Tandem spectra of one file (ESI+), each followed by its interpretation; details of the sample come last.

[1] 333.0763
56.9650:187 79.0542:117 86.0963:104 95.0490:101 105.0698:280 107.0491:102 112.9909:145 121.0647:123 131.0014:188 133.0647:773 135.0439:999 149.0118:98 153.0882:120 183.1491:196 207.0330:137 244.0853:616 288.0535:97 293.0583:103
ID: Fragments with one fitting formula: 105.0698 C8H9+, 86.0963 C5H12N+, 79.0542 C6H7+. It comes off at 2.5 min.

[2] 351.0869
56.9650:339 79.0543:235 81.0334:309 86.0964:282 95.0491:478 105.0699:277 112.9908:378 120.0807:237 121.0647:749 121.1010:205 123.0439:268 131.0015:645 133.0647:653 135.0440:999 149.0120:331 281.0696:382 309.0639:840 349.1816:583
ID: Fragments with one fitting formula: 121.1010 C9H13+, 120.0807 C8H10N+, 105.0699 C8H9+, 86.0964 C5H12N+, 79.0543 C6H7+. It comes off at 2.5 min.

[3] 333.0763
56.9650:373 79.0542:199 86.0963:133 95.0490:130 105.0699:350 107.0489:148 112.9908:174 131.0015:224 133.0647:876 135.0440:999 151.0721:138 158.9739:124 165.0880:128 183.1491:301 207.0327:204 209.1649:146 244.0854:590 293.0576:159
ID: Fragments with one fitting formula: 105.0699 C8H9+, 86.0963 C5H12N+, 79.0542 C6H7+. It comes off at 2.5 min.

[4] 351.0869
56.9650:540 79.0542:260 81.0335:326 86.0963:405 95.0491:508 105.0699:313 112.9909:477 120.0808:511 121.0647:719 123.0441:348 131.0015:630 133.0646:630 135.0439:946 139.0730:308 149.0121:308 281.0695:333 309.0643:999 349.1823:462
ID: Fragments with one fitting formula: 123.0441 C7H7O2+, 120.0808 C8H10N+, 105.0699 C8H9+, 86.0963 C5H12N+, 79.0542 C6H7+. It comes off at 2.5 min.

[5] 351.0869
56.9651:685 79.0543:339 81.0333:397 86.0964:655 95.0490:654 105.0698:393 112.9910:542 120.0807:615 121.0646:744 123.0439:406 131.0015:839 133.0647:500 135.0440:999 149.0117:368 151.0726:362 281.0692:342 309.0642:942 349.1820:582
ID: Fragments with one fitting formula: 120.0807 C8H10N+, 105.0698 C8H9+, 86.0964 C5H12N+, 79.0543 C6H7+. It comes off at 2.5 min.

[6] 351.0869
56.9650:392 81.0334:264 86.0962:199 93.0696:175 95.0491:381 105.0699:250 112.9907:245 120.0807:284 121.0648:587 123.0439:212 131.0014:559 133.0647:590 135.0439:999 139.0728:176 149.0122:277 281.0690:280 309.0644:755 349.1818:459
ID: Fragments with one fitting formula: 120.0807 C8H10N+, 105.0699 C8H9+, 93.0696 C7H9+, 86.0962 C5H12N+. It comes off at 2.5 min.

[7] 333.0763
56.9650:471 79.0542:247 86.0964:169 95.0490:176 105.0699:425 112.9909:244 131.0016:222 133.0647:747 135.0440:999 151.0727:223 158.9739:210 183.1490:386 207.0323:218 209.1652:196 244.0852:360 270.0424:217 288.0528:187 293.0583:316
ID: Fragments with one fitting formula: 105.0699 C8H9+, 86.0964 C5H12N+, 79.0542 C6H7+. It comes off at 2.5 min.

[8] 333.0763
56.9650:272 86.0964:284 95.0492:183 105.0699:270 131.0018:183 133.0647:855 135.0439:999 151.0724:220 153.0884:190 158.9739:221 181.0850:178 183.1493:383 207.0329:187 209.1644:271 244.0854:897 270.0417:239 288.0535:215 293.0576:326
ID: Likely calcium adduct ion: CaC14H17N2O5+. It comes off at 2.5 min.

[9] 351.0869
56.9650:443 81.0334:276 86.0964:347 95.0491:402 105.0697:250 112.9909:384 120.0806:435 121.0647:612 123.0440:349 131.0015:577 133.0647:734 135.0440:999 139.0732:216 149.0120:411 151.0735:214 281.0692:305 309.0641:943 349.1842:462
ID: Fragments with one fitting formula: 120.0806 C8H10N+, 105.0697 C8H9+, 86.0964 C5H12N+. It comes off at 2.5 min.

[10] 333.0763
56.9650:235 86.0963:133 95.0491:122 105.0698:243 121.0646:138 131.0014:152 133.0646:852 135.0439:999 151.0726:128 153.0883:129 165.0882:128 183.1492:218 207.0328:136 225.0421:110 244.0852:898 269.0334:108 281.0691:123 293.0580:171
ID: Likely calcium adduct ion: CaC17H15N3O2+. It comes off at 2.5 min.

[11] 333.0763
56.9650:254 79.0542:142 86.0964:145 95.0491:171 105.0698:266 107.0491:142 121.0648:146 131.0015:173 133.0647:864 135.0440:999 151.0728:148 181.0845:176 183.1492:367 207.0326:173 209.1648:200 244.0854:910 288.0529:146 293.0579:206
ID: Fragments with one fitting formula: 105.0698 C8H9+, 86.0964 C5H12N+, 79.0542 C6H7+. It comes off at 2.5 min.

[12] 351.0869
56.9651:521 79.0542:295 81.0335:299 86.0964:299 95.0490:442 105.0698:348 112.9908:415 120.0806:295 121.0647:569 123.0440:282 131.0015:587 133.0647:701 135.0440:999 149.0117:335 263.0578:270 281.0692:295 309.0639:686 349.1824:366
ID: Fragments with one fitting formula: 120.0806 C8H10N+, 105.0698 C8H9+, 86.0964 C5H12N+, 79.0542 C6H7+. It comes off at 2.5 min.

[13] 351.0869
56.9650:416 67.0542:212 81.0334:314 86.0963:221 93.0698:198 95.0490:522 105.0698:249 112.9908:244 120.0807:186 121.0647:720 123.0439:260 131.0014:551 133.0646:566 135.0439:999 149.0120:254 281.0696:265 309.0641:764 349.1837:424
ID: Fragments with one fitting formula: 120.0807 C8H10N+, 105.0698 C8H9+, 93.0698 C7H9+, 86.0963 C5H12N+, 67.0542 C5H7+. It comes off at 2.5 min.

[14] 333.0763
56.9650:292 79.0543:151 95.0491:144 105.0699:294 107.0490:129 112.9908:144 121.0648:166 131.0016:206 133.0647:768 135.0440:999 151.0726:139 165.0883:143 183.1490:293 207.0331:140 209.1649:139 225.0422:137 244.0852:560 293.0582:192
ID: Fragments with one fitting formula: 105.0699 C8H9+, 79.0543 C6H7+. It comes off at 2.5 min.

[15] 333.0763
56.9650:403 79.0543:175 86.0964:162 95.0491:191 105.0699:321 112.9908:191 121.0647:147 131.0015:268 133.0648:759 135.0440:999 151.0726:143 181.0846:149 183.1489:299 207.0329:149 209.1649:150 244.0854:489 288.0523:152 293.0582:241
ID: Likely calcium adduct ion: CaC17H15N3O2+. It comes off at 2.5 min.

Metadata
Acquired on: Q Exactive
Study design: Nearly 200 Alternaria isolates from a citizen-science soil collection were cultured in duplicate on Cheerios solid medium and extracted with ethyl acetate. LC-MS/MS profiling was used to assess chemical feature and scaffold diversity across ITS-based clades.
Run type: pooled QC
Method: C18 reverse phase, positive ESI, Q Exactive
Project: Chemical and Genetic Fungal Diversity
